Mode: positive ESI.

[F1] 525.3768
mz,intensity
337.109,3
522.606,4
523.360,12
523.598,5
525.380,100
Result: Tentative composition C28H54NaO7+. A better scan would help confirm this. tR 8.5 min.

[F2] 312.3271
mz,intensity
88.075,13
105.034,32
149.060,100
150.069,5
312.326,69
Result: Ion formula C20H42NO+; adduct and structure open. A better scan would help confirm this. tR 8.9 min.

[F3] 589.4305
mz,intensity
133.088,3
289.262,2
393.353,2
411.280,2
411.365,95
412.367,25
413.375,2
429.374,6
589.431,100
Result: [M+Na]+ of C30H62O9; a weak lead is CCCCCCCCCCCCCCOCCOCCOCCOCCOCCOCCOCCOCCO or something close to it. Another ion of the same compound would help confirm this. Confidence 0.52. tR 8.0 min.

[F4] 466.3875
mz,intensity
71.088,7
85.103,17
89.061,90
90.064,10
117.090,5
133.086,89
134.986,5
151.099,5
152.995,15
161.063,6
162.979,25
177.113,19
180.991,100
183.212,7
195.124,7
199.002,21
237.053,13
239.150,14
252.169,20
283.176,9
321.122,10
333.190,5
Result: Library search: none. No confident formula. By mass alone: 89.061 C4H9O2+, 85.103 C6H13+. Often a marker: 89.061 (polyethylene glycol unit); isomers are possible. tR 7.5 min.

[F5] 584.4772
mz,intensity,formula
89.061,31,C4H9O2+
133.085,100,C6H13O3+
285.282,25,C18H37O2+
395.204,30,
558.022,71,
582.405,34,
Result: [M+NH4]+ of C30H62O9; a weak lead is CCCCCCCCCCCCCCOCCOCCOCCOCCOCCOCCOCCOCCO or something close to it. A better scan would help confirm this. Confidence 0.53. tR 8.0 min.
Structure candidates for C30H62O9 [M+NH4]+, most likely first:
  CCCCCCCCCCCCCCOCCOCCOCCOCCOCCOCCOCCOCCO 53%
  something else 47%

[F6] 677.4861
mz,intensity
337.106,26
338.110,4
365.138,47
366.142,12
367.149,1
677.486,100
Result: Tentative composition C34H70NaO11+. Another ion of the same compound would help confirm this. tR 7.7 min.

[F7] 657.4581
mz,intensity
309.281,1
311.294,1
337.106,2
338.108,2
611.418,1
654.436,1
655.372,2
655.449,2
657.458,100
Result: Ion formula C34H66NaO10+; adduct and structure open. Another ion of the same compound would help confirm this. tR 8.5 min.

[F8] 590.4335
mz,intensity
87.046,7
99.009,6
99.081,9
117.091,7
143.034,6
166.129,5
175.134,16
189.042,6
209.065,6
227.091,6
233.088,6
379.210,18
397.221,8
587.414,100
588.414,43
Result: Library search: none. No confident formula. By mass alone: 99.009 C4H3O3+, 87.046 C4H7O2+. tR 8.3 min.

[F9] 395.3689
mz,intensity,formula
89.062,16,
93.070,18,C7H9+
95.087,17,C7H11+
105.071,35,C8H9+
109.102,25,C8H13+
119.086,20,C9H11+
131.085,17,C10H11+
133.104,43,
144.090,21,
145.102,94,C11H13+
147.115,37,C11H15+
157.101,28,C12H13+
158.106,15,
159.117,100,C12H15+
161.131,21,C12H17+
171.115,15,C13H15+
173.132,35,C13H17+
187.152,15,
199.152,21,
213.165,19,C16H21+
275.277,19,C20H35+
395.368,69,C29H47+ precursor
Result: C29H47+; most likely C29H50O2 as [M+H-2H2O]+. No structure assigned. Likely class: Steroids and steroid derivatives. Confidence 0.86. tR 7.8 min.

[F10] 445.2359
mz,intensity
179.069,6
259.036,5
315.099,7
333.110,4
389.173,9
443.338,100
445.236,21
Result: Tentative composition C20H39NaO7P+. A better scan would help confirm this. Much of the strong signal is not assigned to this ion. tR 7.4 min.

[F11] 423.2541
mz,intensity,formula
134.985,11,C3H4O4P+
152.996,46,C3H6O5P+
162.980,32,C4H4O5P+
180.991,100,C4H6O6P+
181.994,4,
199.001,14,
237.053,5,C8H14O6P+
Result: [M+H]+ of C20H39O7P; best candidate, uncertain: dibutyl 2-dibutoxyphosphorylbutanedioate, CCCCOC(=O)CC(C(=O)OCCCC)P(=O)(OCCCC)OCCCC. A better scan would help confirm this. Confidence 0.54. tR 7.4 min.
Structure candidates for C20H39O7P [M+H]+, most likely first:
  dibutyl 2-dibutoxyphosphorylbutanedioate, CCCCOC(=O)CC(C(=O)OCCCC)P(=O)(OCCCC)OCCCC 54%
  something else 46%

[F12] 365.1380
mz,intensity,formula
105.035,5,C7H5O+
243.101,6,
365.138,100,C20H22NaO5+ precursor
Result: C20H22NaO5+; most likely C20H22O5 as [M+Na]+. No structure assigned. A better scan would help confirm this. Confidence 0.88. tR 8.0 min.
Structure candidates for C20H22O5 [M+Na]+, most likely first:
  Di(propylene glycol) dibenzoate, CC(COCC(C)OC(=O)c1ccccc1)OC(=O)c1ccccc1 18%
  2-(2-benzoyloxypropoxy)propyl benzoate, CC(COC(=O)c1ccccc1)OCC(C)OC(=O)c1ccccc1 14%
  1-(1-benzoyloxypropoxy)propyl benzoate, CCC(OC(=O)c1ccccc1)OC(CC)OC(=O)c1ccccc1 6%
  3-(3-benzoyloxypropoxy)propyl benzoate, O=C(OCCCOCCCOC(=O)c1ccccc1)c1ccccc1 3%
  something else 59%

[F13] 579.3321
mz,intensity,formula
152.995,8,C3H6O5P+
162.980,9,C4H4O5P+
180.990,51,C4H6O6P+
191.011,3,
199.001,9,
216.989,9,C7H6O6P+
219.006,9,
235.001,41,
236.004,3,
237.053,9,
244.985,21,C8H6O7P+
262.996,100,
264.000,10,
275.069,3,
281.006,4,
291.064,4,
293.116,3,
319.059,14,
337.072,4,C12H18O9P+
375.123,5,
393.133,6,C16H26O9P+
449.196,7,C20H34O9P+
Result: C28H52O10P+; most likely C28H51O10P as [M+H]+. No structure assigned. A better scan would help confirm this. Confidence 0.79. tR 8.2 min.
Structure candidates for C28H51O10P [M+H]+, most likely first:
  CCCCOC(=O)CC(C(=O)OCCCC)P(=O)(OCCCC)C(CC(=O)OCCCC)C(=O)OCCCC (in silico) 13%
  something else 87%

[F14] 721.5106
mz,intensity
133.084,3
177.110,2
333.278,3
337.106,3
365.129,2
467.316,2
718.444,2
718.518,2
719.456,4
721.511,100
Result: Tentative composition C36H74NaO12+. Another ion of the same compound would help confirm this. tR 8.0 min.

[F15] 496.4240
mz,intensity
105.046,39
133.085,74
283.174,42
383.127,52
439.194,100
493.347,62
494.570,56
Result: Tentative composition C26H58NO7+. A better scan would help confirm this. tR 7.9 min.

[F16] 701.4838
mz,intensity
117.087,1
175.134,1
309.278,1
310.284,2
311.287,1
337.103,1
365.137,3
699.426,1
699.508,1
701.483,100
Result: Tentative composition C36H70NaO11+. A better scan would help confirm this. tR 8.4 min.

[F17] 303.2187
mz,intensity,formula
71.014,28,C3H3O2+
89.000,7,
89.025,100,C3H5O3+
99.008,11,C4H3O3+
105.073,6,
117.019,6,C4H5O4+
145.088,22,C7H13O3+
149.050,5,
205.007,7,
207.017,7,
293.071,5,
Result: [M+H]+ of C16H30O5; best candidate, uncertain: dibutyl 2-butoxybutanedioate, CCCCOC(=O)CC(OCCCC)C(=O)OCCCC. A better scan would help confirm this. Confidence 0.51. tR 7.4 min.
Structure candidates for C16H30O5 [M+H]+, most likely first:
  dibutyl 2-butoxybutanedioate, CCCCOC(=O)CC(OCCCC)C(=O)OCCCC 51%
  bis(2-methylpropyl) 2-(2-methylpropoxy)butanedioate, CC(C)COC(=O)CC(OCC(C)C)C(=O)OCC(C)C 8%
  something else 41%

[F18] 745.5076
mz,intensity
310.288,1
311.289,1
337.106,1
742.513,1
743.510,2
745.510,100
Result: Ion formula C38H74NaO12+; adduct and structure open. Another ion of the same compound would help confirm this. tR 8.4 min.

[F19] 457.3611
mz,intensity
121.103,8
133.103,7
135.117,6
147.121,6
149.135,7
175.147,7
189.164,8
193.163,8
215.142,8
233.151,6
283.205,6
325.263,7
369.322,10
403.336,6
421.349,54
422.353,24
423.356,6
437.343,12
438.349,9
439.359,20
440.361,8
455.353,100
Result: Tentative composition C30H47O3+. What was isolated is the M+2 isotope of that ion. Confidence 0.72. tR 8.0 min.

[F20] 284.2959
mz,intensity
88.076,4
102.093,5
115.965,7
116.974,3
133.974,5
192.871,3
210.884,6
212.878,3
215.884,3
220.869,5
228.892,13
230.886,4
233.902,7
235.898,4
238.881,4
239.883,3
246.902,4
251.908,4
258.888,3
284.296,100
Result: Likely inorganic or metal-containing ion. Confidence 0.80. tR 8.5 min.

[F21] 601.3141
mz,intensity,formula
177.030,3,
179.068,12,C8H12NaO3+
215.045,1,
241.025,1,
259.035,16,
315.098,42,
316.102,5,
365.136,1,
397.108,2,
427.189,2,
443.182,4,C19H33NaO8P+
445.196,2,
471.177,12,C20H33NaO9P+
472.180,2,
499.246,13,
500.251,3,
501.261,5,
527.240,16,C24H41NaO9P+ (loss of C4H10O)
528.243,5,
545.251,17,C24H43NaO10P+ (loss of C4H8)
546.254,4,
601.314,100,C28H51NaO10P+ precursor
Result: C28H51NaO10P+; most likely C28H51O10P as [M+Na]+. No structure assigned. A better scan would help confirm this. Confidence 0.78. tR 8.2 min.

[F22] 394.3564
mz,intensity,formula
85.102,20,C6H13+
89.061,100,
133.089,79,
134.090,22,
151.099,17,C6H15O4+
183.213,19,
195.125,81,C8H19O5+
196.130,21,
209.015,17,
251.080,19,
378.324,18,C20H44NO5+ (loss of CH4)
Result: [M+NH4]+ of C21H44O5; a weak lead is 2-[2-[2-(2-tridecoxyethoxy)ethoxy]ethoxy]ethanol, CCCCCCCCCCCCCOCCOCCOCCOCCO or something close to it. Confidence 0.60. tR 7.5 min.
Structure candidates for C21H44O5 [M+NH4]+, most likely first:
  2-[2-[2-(2-tridecoxyethoxy)ethoxy]ethoxy]ethanol, CCCCCCCCCCCCCOCCOCCOCCOCCO 60%
  something else 40%

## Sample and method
Organism or sample type: Homo sapiens
Acquired on: maXis
Preparation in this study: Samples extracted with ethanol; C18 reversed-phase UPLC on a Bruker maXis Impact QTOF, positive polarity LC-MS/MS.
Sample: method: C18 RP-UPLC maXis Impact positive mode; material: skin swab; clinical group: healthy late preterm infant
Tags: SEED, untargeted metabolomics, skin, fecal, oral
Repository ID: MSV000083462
